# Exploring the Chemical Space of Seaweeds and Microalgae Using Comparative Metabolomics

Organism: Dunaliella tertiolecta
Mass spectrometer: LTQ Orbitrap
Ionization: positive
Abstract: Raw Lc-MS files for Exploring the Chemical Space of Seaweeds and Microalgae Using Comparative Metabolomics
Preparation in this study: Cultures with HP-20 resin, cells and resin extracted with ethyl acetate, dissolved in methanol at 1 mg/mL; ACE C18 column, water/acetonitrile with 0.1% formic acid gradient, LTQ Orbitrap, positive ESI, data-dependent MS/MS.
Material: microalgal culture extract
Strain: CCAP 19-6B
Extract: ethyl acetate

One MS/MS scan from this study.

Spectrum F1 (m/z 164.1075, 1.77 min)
>50%: 122.0965 [C8H12N+ (C2H2O lost)] 164.1070 [C10H14NO+ (precursor)]. 10-50%: 105.0699 [C8H9+ (C2H5NO lost)]. <10%: 51.0051 84.9602 93.0929 107.0976 151.0200.
Best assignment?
Ion formula probably C10H14NO+.
Possible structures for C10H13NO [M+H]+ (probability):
  N-(2,4-Dimethylphenyl)acetamide, CC(=O)Nc1ccc(C)cc1C 0.44
  other 0.56
